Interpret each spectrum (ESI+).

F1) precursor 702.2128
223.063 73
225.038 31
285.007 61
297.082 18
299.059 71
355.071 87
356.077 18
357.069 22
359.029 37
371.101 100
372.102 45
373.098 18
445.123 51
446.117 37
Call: Reads as siloxane background ion. Eluted at 12.0 min.

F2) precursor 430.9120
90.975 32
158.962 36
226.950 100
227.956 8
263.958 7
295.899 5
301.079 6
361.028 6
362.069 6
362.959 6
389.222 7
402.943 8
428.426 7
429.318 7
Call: Reads as inorganic or metal-containing ion. Eluted at 14.6 min.

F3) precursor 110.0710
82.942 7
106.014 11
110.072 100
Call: C5H8N3+; most likely C5H7N3 as [M+H]+. No structure assigned. Eluted at 14.5 min.

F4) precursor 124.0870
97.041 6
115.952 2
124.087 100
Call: Composition C6H10N3+; not identified further. A better scan would help confirm this. Eluted at 11.9 min.

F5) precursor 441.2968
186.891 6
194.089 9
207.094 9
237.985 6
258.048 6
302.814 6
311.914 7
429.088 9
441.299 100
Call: Best ion formula, uncertain: C26H42NaO4+. Another ion of the same compound would help confirm this. Eluted at 12.1 min.

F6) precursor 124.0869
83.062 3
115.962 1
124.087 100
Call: Composition C6H10N3+; not identified further. A better scan would help confirm this. Eluted at 12.4 min.

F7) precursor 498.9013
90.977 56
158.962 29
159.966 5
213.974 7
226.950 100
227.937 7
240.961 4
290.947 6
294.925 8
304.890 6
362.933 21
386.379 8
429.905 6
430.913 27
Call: Reads as inorganic or metal-containing ion. Eluted at 14.6 min.

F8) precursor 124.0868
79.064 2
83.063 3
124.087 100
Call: Composition C6H10N3+; not identified further. A better scan would help confirm this. Eluted at 14.0 min.

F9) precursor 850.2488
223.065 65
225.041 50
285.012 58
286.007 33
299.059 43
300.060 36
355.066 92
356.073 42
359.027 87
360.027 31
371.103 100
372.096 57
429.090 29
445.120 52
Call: Reads as siloxane background ion. Eluted at 13.4 min.

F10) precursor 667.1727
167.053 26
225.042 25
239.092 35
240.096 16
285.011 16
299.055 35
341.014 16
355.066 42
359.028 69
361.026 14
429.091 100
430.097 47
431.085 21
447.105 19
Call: Reads as siloxane background ion. A better scan would help confirm this. Eluted at 12.1 min.

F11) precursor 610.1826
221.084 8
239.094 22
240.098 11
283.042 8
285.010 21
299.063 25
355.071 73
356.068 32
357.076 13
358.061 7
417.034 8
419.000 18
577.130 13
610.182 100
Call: Reads as siloxane background ion. A better scan would help confirm this. Eluted at 14.3 min.

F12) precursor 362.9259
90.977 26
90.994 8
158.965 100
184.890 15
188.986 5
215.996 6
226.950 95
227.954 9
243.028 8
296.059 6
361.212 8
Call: Reads as inorganic or metal-containing ion. Eluted at 14.6 min.

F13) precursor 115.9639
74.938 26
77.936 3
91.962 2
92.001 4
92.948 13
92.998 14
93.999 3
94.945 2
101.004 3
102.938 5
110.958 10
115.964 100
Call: Reads as inorganic or metal-containing ion. A better scan would help confirm this. Eluted at 14.7 min.

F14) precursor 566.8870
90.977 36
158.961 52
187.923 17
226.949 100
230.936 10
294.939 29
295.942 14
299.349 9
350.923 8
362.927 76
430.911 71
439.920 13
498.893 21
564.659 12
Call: Reads as inorganic or metal-containing ion. Eluted at 14.6 min.

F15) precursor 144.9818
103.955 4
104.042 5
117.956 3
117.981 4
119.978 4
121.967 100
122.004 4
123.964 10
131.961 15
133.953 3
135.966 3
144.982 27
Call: Reads as inorganic or metal-containing ion. Eluted at 11.4 min.

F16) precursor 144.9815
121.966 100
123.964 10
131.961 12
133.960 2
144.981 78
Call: Reads as inorganic or metal-containing ion. Eluted at 14.6 min.

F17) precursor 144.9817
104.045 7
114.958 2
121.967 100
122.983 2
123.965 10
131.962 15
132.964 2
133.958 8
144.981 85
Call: Reads as inorganic or metal-containing ion. Eluted at 12.6 min.

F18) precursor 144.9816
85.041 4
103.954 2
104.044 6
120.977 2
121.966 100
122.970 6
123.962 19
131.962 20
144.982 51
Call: Reads as inorganic or metal-containing ion. Eluted at 13.3 min.

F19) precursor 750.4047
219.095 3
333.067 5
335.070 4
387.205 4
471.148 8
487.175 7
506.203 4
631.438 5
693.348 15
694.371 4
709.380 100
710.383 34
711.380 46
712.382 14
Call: Ranked ion formulas (unconfirmed): C39H60NO13+ (score 0.20, explains 90%). Eluted at 13.6 min.

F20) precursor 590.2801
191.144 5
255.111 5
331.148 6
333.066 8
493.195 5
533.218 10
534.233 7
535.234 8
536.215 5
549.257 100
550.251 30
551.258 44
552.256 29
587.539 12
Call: Ranked ion formulas (unconfirmed): C27H44NO13+ (score 0.30, explains 80%). Eluted at 13.5 min.

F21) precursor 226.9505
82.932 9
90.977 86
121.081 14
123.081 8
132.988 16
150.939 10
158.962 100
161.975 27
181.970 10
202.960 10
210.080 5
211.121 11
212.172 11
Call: Probably not a sample metabolite as such: salt cluster ion, C3HO4F3Na3+. A better scan would help confirm this. Eluted at 14.4 min.

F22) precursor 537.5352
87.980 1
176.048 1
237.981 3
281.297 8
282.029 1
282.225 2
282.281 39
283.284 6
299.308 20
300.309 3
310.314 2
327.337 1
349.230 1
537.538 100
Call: Composition C34H69N2O2+; not identified further. A better scan would help confirm this. Eluted at 14.3 min.

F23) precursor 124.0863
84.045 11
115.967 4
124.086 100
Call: Best ion formula, uncertain: C6H10N3+. A better scan would help confirm this. Eluted at 11.4 min.

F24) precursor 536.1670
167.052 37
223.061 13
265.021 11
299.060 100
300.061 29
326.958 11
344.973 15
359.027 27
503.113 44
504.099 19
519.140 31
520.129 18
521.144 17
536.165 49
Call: Reads as siloxane background ion. A better scan would help confirm this. Eluted at 13.5 min.

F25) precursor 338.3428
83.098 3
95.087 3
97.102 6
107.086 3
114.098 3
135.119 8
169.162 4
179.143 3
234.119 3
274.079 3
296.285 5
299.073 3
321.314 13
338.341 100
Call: Composition C22H44NO+; not identified further. A better scan would help confirm this. Eluted at 11.4 min.

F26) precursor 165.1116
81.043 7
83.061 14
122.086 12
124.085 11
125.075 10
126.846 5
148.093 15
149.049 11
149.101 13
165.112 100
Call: Best ion formula, uncertain: C8H13N4+. A better scan would help confirm this. Eluted at 14.6 min.

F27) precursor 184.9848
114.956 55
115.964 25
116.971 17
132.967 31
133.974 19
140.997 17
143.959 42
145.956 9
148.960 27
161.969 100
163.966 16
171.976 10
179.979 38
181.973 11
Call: Reads as inorganic or metal-containing ion. Eluted at 14.7 min.

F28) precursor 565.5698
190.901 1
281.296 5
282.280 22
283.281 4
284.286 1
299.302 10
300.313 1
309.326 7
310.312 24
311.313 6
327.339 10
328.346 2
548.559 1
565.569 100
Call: Likely N-[2-(hexadecanoylamino)ethyl]octadecanamide, CCCCCCCCCCCCCCCCCC(=O)NCCNC(=O)CCCCCCCCCCCCCCC or a close isomer (C36H72N2O2, [M+H]+). Eluted at 13.1 min.
Ranked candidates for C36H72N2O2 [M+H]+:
  N-[2-(hexadecanoylamino)ethyl]octadecanamide, CCCCCCCCCCCCCCCCCC(=O)NCCNC(=O)CCCCCCCCCCCCCCC 73%
  something else 27%
Fragment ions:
  m/z 565.569 precursor
  m/z 327.339 C20H43N2O+
  m/z 310.312 C20H40NO+
  m/z 309.326 C20H41N2+
  m/z 299.302 C18H39N2O+
  m/z 282.280 C18H36NO+
  m/z 281.296 C18H37N2+

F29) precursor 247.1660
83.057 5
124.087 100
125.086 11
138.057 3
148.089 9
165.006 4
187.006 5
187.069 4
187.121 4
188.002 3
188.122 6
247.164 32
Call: Composition C12H19N6+; not identified further. A better scan would help confirm this. Eluted at 14.6 min.
Fragment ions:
  m/z 247.164 precursor
  m/z 124.087 C6H10N3+

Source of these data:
Acquired on: maXis 4G
Run type: blank
Study: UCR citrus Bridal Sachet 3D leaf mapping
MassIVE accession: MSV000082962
